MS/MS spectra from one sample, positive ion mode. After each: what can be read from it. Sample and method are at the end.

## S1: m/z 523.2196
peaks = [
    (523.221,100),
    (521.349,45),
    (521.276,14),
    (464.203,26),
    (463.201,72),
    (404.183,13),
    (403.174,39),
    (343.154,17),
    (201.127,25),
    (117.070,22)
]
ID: Tentative composition C24H36NaO11+. This scan alone may not settle the call. Eluted at 5.0 min.
Assigned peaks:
523.221 = C24H36NaO11+ (precursor)
463.201 = C24H31O9+ (H5NaO2 lost)
343.154 = C18H24NaO5+
117.070 = C9H9+

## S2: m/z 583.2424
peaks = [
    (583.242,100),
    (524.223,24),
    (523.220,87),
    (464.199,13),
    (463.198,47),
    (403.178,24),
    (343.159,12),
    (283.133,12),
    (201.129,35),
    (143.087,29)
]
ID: Tentative composition C26H40NaO13+. This scan alone may not settle the call. Eluted at 5.0 min.
Assigned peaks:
583.242 = C26H40NaO13+ (precursor)
343.159 = C13H27O10+
201.129 = C14H17O+
143.087 = C11H11+

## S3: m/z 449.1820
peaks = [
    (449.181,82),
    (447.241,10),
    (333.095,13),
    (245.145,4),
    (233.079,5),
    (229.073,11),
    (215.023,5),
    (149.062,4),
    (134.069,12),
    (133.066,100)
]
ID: Tentative composition C21H30NaO9+. This scan alone may not settle the call. Eluted at 5.1 min.
Assigned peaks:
449.181 = C21H30NaO9+ (precursor)
333.095 = C15H18NaO7+
229.073 = C10H13O6+
149.062 = C9H9O2+
133.066 = C9H9O+

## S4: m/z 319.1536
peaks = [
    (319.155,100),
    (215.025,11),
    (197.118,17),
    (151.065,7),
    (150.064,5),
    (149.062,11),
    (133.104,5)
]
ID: Ion C16H24NaO5+, likely [M+Na]+ of C16H24O5; structure open. Eluted at 5.1 min.

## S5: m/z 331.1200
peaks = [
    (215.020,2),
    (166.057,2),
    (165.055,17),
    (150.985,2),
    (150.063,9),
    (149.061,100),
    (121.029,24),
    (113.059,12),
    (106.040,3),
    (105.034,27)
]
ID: Ion C18H19O6+, likely [M+H]+ of C18H18O6; structure open. Likely class: Benzene and substituted derivatives. This scan alone may not settle the call. Eluted at 5.1 min.
Possible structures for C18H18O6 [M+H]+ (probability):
O=C(OCCOCCOC(=O)c1ccc(O)cc1)c1ccccc1 (in silico) 0.15
O=C(OCCOCCOC(=O)c1ccccc1O)c1ccccc1 (in silico) 0.06
not listed 0.79
Assigned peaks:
165.055 = C9H9O3+
149.061 = C9H9O2+
121.029 = C7H5O2+
113.059 = C6H9O2+
105.034 = C7H5O+

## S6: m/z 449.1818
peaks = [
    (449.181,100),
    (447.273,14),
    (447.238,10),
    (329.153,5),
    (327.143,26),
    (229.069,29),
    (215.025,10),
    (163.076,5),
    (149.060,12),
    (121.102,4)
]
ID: Tentative composition C21H30NaO9+. This scan alone may not settle the call. Eluted at 5.2 min.
Assigned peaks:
449.181 = C21H30NaO9+ (precursor)
163.076 = C10H11O2+
149.060 = C9H9O2+
121.102 = C9H13+

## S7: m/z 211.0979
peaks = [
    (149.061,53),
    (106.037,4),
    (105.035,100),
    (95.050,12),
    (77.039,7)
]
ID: Tentatively 2-(2-Hydroxyethoxy)ethyl benzoate, O=C(OCCOCCO)c1ccccc1 or a related isomer (C11H14O4, [M+H]+). Likely class: Benzene and substituted derivatives. Eluted at 5.2 min.
Possible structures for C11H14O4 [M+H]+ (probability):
2-(2-Hydroxyethoxy)ethyl benzoate, O=C(OCCOCCO)c1ccccc1 0.41
not listed 0.59
Assigned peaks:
149.061 = C9H9O2+ (C2H6O2 lost)
105.035 = C7H5O+
95.050 = C6H7O+
77.039 = C6H5+

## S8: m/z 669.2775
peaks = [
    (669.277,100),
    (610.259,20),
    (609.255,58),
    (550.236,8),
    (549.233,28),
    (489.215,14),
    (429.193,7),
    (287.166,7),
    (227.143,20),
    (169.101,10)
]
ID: Tentative composition C30H46NaO15+. Eluted at 5.3 min.
Assigned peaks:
669.277 = C30H46NaO15+ (precursor)
287.166 = C18H23O3+

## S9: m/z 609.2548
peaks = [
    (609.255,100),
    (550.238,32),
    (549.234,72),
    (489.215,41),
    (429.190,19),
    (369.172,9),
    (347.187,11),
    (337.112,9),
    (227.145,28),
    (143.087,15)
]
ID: Ion C28H42NaO13+, likely [M+Na]+ of C28H42O13; structure open. This scan alone may not settle the call. Eluted at 5.3 min.
Assigned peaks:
609.255 = C28H42NaO13+ (precursor)
429.190 = C22H30NaO7+
369.172 = C20H26NaO5+
227.145 = C16H19O+
143.087 = C11H11+

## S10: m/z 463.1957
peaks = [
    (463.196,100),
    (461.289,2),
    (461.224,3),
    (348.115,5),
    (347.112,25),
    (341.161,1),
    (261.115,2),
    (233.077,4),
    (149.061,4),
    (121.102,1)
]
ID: Ion C22H32NaO9+, likely [M+Na]+ of C22H32O9; structure open. Eluted at 5.3 min.
Assigned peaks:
463.196 = C22H32NaO9+ (precursor)
347.112 = C16H20NaO7+
261.115 = C15H17O4+
233.077 = C11H14NaO4+
149.061 = C9H9O2+
121.102 = C9H13+

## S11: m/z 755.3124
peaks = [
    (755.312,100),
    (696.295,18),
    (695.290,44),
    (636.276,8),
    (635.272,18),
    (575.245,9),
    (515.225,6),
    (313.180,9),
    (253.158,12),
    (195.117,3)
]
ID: Tentative composition C34H52NaO17+. Eluted at 5.5 min.
Assigned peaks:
755.312 = C34H52NaO17+ (precursor)
695.290 = C32H48NaO15+ (C2H4O2 lost)
575.245 = C28H40NaO11+
515.225 = C26H36NaO9+

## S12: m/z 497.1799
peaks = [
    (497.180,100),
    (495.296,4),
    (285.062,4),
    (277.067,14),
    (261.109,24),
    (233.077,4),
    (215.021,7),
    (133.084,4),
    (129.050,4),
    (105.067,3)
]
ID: Ion C25H30NaO9+, likely [M+Na]+ of C25H30O9; structure open. Likely class: Benzene and substituted derivatives. This scan alone may not settle the call. Eluted at 5.6 min.
Assigned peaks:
497.180 = C25H30NaO9+ (precursor)
285.062 = C12H13O8+
277.067 = C12H14NaO6+
261.109 = C13H18NaO4+
233.077 = C11H14NaO4+
215.021 = C8H7O7+
133.084 = C6H13O3+

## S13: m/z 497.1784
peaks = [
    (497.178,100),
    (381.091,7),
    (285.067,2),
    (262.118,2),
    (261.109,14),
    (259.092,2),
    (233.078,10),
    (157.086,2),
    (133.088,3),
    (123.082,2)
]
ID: Ion C25H30NaO9+, likely [M+Na]+ of C25H30O9; structure open. Likely class: Benzene and substituted derivatives. Eluted at 5.6 min.
Assigned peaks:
497.178 = C25H30NaO9+ (precursor)
381.091 = C19H18NaO7+
261.109 = C13H18NaO4+
259.092 = C13H16NaO4+
233.078 = C11H14NaO4+
157.086 = C8H13O3+
133.088 = C6H13O3+
123.082 = C8H11O+

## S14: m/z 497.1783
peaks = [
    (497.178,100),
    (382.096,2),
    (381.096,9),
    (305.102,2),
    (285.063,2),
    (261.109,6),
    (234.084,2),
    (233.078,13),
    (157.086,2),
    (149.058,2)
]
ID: Ion C25H30NaO9+, likely [M+Na]+ of C25H30O9; structure open. Eluted at 5.6 min.
Assigned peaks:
497.178 = C25H30NaO9+ (precursor)
381.096 = C19H18NaO7+
285.063 = C12H13O8+
261.109 = C13H18NaO4+
233.078 = C11H14NaO4+
157.086 = C8H13O3+
149.058 = C7H10NaO2+

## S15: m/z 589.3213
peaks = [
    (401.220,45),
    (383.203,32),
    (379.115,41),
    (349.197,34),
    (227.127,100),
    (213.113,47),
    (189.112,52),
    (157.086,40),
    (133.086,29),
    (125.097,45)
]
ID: Tentative composition C29H49O12+. Eluted at 5.6 min.
Assigned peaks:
401.220 = C20H33O8+
383.203 = C20H31O7+
227.127 = C12H19O4+
213.113 = C11H17O4+
189.112 = C9H17O4+
157.086 = C8H13O3+
133.086 = C6H13O3+
125.097 = C8H13O+

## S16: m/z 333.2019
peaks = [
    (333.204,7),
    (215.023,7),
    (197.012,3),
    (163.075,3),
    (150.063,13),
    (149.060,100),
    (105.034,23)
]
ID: Tentative composition C18H30NaO4+. This ion alone may not settle the call. Eluted at 5.6 min.
Assigned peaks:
333.204 = C18H30NaO4+ (precursor)
149.060 = C9H9O2+
105.034 = C7H5O+

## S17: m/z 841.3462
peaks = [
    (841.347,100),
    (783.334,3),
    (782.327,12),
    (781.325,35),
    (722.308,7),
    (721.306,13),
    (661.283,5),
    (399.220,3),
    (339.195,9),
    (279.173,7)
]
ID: Mass differences fit C2H4O2 to 781.325, C6H12O6 to 661.283. Eluted at 5.6 min.

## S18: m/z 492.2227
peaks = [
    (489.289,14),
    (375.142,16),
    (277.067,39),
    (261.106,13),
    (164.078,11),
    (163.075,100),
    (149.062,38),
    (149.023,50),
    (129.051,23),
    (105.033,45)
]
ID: Ion C25H34NO9+, likely [M+NH4]+ of C25H30O9; structure open. Likely class: Benzene and substituted derivatives. This ion alone may not settle the call. Eluted at 5.7 min.
Assigned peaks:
375.142 = C20H23O7+
163.075 = C10H11O2+
149.023 = C8H5O3+
105.033 = C7H5O+

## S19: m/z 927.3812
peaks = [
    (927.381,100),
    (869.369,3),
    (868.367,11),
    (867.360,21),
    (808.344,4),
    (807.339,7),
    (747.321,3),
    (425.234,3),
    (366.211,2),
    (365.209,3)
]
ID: Mass differences fit C2H4O2 to 867.360, C6H12O6 to 747.321. Eluted at 5.8 min.

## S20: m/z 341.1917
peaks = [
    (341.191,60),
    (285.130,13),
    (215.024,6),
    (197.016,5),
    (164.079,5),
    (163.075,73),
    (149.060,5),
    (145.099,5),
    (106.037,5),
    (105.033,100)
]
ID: Mass differences fit C4H8 to 285.130. Formula candidates: C13H29N2O8+ (94% of fragment height). Eluted at 5.9 min.

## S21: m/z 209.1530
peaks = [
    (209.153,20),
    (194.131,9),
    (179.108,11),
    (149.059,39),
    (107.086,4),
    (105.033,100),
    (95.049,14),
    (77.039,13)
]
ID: Ion C13H21O2+, likely [M+H]+ of C13H20O2; structure open. This scan alone may not settle the call. Eluted at 5.9 min.
Assigned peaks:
209.153 = C13H21O2+ (precursor)
179.108 = C11H15O2+ (C2H6 lost)
105.033 = C7H5O+
95.049 = C6H7O+
77.039 = C6H5+

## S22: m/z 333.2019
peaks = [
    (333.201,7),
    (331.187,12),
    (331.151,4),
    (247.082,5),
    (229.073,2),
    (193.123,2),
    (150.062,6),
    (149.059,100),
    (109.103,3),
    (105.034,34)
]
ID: Tentative composition C18H30NaO4+. This ion alone may not settle the call. Eluted at 5.9 min.
Assigned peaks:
333.201 = C18H30NaO4+ (precursor)
105.034 = C7H5O+

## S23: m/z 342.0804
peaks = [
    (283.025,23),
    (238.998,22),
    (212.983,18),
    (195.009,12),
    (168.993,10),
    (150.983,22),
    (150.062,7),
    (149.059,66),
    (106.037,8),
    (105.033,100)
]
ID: Reads as calcium adduct ion (CaC17H19N2OCl+). Eluted at 6.0 min.

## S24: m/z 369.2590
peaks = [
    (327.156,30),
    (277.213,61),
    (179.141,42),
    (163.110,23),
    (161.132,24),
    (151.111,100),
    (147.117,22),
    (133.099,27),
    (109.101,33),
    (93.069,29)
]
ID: A weak lead: MG 18:3;O, C21H36O5, [M+H]+. Eluted at 6.3 min.
Assigned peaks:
161.132 = C12H17+
151.111 = C10H15O+
147.117 = C11H15+
109.101 = C8H13+
93.069 = C7H9+

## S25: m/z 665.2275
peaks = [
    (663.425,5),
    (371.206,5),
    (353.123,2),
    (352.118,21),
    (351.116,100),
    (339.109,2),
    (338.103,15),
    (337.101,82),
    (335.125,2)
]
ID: Formula candidates: C35H37O13+ (93% of fragment height). Eluted at 6.4 min.

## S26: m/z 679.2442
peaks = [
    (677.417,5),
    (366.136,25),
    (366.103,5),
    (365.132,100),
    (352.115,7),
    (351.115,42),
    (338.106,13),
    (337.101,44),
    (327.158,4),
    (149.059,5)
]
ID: Tentative composition C38H40NaO10+. This ion alone may not settle the call. Eluted at 6.4 min.

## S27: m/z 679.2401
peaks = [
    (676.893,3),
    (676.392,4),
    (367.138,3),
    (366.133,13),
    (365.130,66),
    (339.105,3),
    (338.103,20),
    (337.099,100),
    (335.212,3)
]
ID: Formula candidates: C36H39O13+ (81% of fragment height). Eluted at 6.6 min.

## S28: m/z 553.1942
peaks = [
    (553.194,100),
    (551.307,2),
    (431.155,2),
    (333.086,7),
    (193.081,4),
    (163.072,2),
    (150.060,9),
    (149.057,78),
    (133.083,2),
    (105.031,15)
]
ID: Tentative composition C30H31O10+. The selected precursor is its M+2 isotope peak. Eluted at 6.7 min.

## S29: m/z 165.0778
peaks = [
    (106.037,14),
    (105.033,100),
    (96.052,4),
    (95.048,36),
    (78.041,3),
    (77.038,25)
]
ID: Formula candidates: C7H9N4O+ (72% of fragment height). Top candidate: [M+H]+ of C7H8N4O. Eluted at 6.8 min.

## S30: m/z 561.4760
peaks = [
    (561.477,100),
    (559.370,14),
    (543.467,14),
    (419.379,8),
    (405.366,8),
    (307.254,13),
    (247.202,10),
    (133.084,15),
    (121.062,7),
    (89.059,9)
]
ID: Mass differences fit H2O to 543.467. Small ions: 89.059 C4H9O2+. Commonly read as 89.059 (polyethylene glycol unit), though other structures fit. Eluted at 6.8 min.

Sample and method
Species: Homo sapiens
Instrument: maXis
Preparation in this study: Samples extracted with ethanol; C18 reversed-phase UPLC on a Bruker maXis Impact QTOF, positive polarity LC-MS/MS.
Sample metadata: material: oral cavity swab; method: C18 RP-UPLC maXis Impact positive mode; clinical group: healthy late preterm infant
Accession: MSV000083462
